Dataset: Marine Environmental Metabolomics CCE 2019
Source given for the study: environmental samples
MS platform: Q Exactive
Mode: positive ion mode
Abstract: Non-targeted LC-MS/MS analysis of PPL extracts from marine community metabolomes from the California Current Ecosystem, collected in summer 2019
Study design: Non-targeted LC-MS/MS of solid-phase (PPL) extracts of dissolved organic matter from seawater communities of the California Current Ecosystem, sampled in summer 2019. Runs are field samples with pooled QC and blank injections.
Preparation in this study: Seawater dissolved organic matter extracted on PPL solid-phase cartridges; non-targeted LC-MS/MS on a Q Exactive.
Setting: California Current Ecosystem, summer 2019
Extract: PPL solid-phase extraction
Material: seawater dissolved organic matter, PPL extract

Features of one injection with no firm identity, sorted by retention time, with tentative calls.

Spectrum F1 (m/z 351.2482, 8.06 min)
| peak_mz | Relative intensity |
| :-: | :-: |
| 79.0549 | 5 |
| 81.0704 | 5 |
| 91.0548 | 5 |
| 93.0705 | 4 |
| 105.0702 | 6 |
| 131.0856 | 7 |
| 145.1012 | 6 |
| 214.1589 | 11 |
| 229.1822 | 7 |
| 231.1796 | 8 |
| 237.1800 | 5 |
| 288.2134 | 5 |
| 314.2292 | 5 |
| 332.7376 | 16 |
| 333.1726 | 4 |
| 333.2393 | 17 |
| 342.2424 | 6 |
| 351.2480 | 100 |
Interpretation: Neutral losses: H2O to 333.2393. Low-mass fragments fit 131.0856 C10H11+, 105.0702 C8H9+, 91.0548 C7H7+, 81.0704 C6H9+, 79.0549 C6H7+. Commonly read as 91.0548 (benzyl or tropylium), though other structures fit.

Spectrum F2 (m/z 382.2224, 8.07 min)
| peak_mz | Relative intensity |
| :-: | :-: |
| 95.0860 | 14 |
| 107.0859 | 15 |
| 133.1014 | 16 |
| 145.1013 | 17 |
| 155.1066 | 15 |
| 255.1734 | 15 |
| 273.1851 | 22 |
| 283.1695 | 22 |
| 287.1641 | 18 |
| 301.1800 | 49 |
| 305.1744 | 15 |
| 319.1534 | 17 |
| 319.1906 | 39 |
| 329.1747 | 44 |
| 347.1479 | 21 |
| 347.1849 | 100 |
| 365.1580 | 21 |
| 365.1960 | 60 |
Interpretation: Neutral losses: NH3 to 365.1960. Likely formula C20H28O6 ([M+NH4]+, ion C20H32NO6+).

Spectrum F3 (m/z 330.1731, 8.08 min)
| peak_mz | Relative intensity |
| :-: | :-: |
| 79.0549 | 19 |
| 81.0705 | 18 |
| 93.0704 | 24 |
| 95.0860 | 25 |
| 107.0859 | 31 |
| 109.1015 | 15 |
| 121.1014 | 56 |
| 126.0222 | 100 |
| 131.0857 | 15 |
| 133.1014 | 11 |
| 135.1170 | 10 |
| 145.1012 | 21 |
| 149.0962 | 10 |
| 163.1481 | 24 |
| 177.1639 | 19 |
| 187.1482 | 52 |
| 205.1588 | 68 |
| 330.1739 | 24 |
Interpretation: Tentatively the lipid FA 14:3 amide of taurine (C16H27NO4S, [M+H]+).

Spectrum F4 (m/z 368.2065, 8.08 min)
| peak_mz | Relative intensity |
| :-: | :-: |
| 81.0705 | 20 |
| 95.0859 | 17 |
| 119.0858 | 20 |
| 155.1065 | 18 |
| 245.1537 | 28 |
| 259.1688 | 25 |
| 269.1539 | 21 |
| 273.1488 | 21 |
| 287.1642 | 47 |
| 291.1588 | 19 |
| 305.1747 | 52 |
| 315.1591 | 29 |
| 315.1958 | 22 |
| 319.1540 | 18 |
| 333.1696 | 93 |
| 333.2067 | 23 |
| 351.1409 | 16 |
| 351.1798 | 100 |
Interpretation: Neutral losses: H2O + NH3 to 333.1696. Likely formula C19H26O6 ([M+NH4]+, ion C19H30NO6+).

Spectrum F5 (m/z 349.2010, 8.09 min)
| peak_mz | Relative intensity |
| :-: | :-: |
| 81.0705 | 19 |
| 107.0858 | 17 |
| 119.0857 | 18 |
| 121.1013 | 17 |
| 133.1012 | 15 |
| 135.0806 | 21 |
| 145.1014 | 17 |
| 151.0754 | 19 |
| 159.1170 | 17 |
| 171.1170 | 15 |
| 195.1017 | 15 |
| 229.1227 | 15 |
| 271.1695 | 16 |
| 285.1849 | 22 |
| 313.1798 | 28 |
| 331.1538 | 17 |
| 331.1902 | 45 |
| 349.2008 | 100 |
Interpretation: Neutral losses: CH2O2 + H2O to 285.1849. Likely formula C20H28O5 ([M+H]+, ion C20H29O5+).

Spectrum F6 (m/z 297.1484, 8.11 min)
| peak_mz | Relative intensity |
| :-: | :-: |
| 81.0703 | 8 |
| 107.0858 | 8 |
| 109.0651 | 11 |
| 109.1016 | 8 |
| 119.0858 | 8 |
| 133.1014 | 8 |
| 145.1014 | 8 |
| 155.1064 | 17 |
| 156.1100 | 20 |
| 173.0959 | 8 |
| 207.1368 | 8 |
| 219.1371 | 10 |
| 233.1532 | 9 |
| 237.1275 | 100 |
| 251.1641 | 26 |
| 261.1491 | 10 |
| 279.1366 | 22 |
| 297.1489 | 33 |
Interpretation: Neutral losses: C2H4O2 to 237.1275. Likely formula C19H20O3 ([M+H]+, ion C19H21O3+).

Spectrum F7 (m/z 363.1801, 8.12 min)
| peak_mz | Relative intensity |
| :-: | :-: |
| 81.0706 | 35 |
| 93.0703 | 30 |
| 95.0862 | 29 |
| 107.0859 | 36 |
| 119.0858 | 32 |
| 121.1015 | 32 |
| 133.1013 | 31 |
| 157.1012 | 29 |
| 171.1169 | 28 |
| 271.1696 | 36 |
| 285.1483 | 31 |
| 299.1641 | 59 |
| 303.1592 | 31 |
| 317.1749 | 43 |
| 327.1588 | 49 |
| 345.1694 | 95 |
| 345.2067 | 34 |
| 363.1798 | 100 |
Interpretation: Neutral losses: CH2O2 to 317.1749, C2H4O2 to 303.1592, CH2O2 + H2O to 299.1641. Likely formula C20H26O6 ([M+H]+, ion C20H27O6+).

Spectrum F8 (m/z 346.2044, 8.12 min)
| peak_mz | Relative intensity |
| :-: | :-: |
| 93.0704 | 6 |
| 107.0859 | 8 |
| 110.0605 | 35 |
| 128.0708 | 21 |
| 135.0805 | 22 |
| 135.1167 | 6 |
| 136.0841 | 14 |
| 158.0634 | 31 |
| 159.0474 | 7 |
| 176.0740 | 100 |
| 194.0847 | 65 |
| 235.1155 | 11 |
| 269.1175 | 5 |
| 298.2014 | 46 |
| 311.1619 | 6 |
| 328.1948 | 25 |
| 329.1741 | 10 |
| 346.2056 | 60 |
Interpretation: Neutral losses: H2O to 328.1948, CH4S to 298.2014. Ion formula probably C17H32NO4S+. This scan alone may not settle the call.

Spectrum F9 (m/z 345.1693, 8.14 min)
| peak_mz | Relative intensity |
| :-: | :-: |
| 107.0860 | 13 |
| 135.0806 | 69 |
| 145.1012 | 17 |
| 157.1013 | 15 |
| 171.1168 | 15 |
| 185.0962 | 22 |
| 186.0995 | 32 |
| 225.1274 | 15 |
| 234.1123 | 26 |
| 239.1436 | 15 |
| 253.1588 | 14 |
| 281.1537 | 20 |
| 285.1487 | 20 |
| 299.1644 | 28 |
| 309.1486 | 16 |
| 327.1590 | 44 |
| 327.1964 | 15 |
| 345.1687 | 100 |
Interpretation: Neutral losses: H2O to 327.1590, CH2O2 to 299.1644, C2H4O2 to 285.1487, CH2O2 + H2O to 281.1537. Low-mass fragments fit 157.1013 C12H13+, 135.0806 C9H11O+, 107.0860 C8H11+.

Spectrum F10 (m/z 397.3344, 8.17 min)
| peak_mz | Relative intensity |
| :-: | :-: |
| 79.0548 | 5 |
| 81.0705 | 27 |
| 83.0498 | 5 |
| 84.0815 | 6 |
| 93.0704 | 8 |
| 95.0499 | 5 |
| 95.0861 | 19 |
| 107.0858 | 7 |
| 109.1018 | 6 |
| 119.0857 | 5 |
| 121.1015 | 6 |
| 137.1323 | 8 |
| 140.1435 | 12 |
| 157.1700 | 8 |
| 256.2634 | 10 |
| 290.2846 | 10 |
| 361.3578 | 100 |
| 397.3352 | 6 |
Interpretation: Low-mass fragments fit 157.1700 C9H21N2+, 140.1435 C9H18N+, 95.0861 C7H11+, 93.0704 C7H9+, 81.0705 C6H9+.

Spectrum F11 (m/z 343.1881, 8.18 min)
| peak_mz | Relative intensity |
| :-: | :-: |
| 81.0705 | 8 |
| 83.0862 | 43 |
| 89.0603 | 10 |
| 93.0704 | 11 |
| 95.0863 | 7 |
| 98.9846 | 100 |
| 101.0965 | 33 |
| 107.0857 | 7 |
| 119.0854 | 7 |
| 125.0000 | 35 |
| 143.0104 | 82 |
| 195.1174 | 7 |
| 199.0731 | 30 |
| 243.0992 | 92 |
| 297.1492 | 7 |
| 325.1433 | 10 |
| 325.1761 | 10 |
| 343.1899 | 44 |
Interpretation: [M+H]+ of C14H31O7P; best candidate, uncertain: bis(2-butoxyethyl) 2-hydroxyethyl phosphate, CCCCOCCOP(=O)(OCCO)OCCOCCCC.
Possible structures for C14H31O7P [M+H]+ (probability): bis(2-butoxyethyl) 2-hydroxyethyl phosphate, CCCCOCCOP(=O)(OCCO)OCCOCCCC: 60% | CCCCOCCOCCOP(=O)(O)OCCOCCCC (in silico): 5% | other: 35%

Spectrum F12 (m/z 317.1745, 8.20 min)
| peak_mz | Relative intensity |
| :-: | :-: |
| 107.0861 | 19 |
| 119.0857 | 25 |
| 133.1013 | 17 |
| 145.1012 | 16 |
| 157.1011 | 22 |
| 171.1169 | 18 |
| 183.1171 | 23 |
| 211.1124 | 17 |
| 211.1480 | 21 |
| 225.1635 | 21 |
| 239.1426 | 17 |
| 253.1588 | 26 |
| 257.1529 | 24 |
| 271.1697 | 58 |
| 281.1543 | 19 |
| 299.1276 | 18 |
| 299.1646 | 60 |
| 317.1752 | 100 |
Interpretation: Neutral losses: H2O to 299.1646, 2 H2O to 281.1543, CH2O2 to 271.1697, CH2O2 + H2O to 253.1588. Likely formula C19H24O4 ([M+H]+, ion C19H25O4+).

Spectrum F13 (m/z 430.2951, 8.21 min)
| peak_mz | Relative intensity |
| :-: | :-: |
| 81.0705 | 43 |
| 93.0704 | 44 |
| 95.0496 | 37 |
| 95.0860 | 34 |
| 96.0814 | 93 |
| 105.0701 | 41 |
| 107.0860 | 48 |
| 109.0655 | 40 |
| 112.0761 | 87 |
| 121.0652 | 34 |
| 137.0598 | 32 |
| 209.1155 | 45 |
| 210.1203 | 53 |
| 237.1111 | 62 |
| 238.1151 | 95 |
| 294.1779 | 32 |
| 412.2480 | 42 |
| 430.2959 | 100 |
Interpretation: Ion formula C26H40NO4+; adduct and structure open. This scan alone may not settle the call.

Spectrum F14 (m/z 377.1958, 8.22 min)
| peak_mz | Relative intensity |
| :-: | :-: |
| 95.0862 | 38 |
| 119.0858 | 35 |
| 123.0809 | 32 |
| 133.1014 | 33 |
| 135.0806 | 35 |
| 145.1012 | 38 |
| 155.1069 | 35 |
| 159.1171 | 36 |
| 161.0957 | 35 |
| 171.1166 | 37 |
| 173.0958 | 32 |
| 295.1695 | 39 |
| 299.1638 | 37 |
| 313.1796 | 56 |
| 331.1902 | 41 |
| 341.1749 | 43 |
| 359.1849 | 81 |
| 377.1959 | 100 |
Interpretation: Neutral losses: 2 H2O to 341.1749. Likely formula C21H28O6 ([M+H]+, ion C21H29O6+).

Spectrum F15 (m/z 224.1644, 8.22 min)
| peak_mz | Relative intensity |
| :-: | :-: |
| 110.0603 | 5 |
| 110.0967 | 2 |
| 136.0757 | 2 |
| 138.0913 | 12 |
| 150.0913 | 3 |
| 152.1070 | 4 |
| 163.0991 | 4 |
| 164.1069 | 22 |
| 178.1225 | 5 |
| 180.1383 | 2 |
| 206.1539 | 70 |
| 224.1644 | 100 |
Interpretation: Neutral losses: H2O to 206.1539. Likely formula C13H21NO2 ([M+H]+, ion C13H22NO2+).

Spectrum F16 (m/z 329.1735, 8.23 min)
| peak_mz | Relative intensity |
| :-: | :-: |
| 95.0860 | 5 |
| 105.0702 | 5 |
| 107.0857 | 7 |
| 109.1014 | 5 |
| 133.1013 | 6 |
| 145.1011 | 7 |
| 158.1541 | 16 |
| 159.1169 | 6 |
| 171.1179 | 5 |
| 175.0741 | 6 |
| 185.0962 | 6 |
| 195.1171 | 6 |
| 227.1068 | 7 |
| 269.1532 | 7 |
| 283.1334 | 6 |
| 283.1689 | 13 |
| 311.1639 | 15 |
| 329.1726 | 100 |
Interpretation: Neutral losses: H2O to 311.1639, CH2O2 to 283.1689, C2H6O to 283.1334, C2H4O2 to 269.1532. Low-mass fragments fit 158.1541 C9H20NO+, 109.1014 C8H13+, 107.0857 C8H11+, 105.0702 C8H9+, 95.0860 C7H11+.

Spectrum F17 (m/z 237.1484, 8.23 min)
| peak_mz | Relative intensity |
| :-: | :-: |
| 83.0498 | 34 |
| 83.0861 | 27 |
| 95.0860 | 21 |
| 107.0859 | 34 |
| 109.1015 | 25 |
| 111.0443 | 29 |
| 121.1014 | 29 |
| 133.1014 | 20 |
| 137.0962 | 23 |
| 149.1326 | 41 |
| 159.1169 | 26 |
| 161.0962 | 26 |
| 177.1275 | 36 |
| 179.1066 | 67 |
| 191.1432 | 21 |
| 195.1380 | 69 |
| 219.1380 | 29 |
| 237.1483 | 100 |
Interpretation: Neutral losses: H2O to 219.1380, C2H2O to 195.1380, CH2O2 to 191.1432, C2H4O2 to 177.1275. Likely formula C14H20O3 ([M+H]+, ion C14H21O3+).

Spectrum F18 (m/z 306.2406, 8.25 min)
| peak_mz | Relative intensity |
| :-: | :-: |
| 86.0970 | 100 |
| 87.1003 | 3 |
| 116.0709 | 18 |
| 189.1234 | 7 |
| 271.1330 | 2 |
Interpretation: Low-mass fragments fit 116.0709 C5H10NO2+, 86.0970 C5H12N+. Commonly read as 86.0970 (leucine or isoleucine immonium), though other structures fit.

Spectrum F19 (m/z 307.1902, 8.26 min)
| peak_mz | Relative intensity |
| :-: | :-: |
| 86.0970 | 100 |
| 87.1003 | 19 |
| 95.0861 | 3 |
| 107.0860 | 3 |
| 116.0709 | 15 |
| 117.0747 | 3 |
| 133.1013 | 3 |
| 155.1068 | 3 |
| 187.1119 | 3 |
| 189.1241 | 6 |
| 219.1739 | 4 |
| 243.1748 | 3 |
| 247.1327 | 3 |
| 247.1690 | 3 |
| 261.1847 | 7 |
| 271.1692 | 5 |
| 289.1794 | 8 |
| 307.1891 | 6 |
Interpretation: Low-mass fragments fit 116.0709 C5H10NO2+, 86.0970 C5H12N+. Commonly read as 86.0970 (leucine or isoleucine immonium), though other structures fit.

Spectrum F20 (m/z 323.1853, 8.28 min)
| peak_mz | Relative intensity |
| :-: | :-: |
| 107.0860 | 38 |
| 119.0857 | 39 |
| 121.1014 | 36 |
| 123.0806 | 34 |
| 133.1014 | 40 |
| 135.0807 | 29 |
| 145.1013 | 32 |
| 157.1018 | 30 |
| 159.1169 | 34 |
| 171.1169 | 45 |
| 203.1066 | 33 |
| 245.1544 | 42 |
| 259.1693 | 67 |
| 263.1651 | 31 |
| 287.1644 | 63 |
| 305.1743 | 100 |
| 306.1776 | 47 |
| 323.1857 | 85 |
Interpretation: Neutral losses: 2 H2O to 287.1644, C2H4O2 to 263.1651, CH2O2 + H2O to 259.1693. Likely formula C18H26O5 ([M+H]+, ion C18H27O5+).

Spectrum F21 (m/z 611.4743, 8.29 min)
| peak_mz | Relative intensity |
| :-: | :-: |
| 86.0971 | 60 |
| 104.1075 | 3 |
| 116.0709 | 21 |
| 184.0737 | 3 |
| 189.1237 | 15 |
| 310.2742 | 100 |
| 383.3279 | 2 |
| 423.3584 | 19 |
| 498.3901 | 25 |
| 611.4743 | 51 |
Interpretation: Likely formula C33H62N4O6 ([M+H]+, ion C33H63N4O6+).

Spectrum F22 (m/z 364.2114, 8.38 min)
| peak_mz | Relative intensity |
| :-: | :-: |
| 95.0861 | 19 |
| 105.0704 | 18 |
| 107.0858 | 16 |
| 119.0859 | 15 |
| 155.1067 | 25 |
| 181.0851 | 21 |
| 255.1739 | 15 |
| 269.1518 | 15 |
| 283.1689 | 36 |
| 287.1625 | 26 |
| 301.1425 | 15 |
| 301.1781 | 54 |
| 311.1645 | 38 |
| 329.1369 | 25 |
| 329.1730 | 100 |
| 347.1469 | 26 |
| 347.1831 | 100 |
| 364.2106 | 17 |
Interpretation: Ion formula C20H30NO5+; adduct and structure open. Another ion of the same compound would help confirm this.

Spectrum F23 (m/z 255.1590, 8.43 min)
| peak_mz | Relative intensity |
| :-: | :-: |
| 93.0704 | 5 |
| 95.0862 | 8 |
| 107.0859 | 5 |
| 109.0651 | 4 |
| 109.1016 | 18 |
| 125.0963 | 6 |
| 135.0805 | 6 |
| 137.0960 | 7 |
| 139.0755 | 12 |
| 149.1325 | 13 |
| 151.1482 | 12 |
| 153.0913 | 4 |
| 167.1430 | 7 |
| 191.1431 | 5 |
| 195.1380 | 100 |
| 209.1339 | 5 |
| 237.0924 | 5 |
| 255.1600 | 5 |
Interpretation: Neutral losses: C2H4O2 to 195.1380, C6H10O4 to 109.1016. Likely formula C14H22O4 ([M+H]+, ion C14H23O4+).

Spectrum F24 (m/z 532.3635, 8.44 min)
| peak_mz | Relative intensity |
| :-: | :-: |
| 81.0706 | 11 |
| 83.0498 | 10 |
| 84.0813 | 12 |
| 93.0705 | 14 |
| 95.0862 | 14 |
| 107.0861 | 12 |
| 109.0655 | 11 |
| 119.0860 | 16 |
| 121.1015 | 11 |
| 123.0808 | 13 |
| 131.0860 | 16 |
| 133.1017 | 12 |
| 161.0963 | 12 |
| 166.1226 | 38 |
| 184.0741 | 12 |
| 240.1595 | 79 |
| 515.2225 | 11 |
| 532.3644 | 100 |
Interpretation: Ion formula probably C31H50NO6+.

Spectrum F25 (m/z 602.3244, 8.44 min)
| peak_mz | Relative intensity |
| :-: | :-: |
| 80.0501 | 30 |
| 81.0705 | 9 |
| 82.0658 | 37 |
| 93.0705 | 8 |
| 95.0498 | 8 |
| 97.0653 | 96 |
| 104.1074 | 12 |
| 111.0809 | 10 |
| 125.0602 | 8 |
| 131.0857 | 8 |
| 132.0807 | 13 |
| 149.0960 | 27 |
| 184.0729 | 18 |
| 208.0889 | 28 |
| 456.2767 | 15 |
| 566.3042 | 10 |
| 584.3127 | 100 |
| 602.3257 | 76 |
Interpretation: Neutral losses: 2 H2O to 566.3042. Low-mass fragments fit 132.0807 C9H10N+, 104.1074 C5H14NO+, 97.0653 C6H9O+, 82.0658 C5H8N+, 80.0501 C5H6N+.
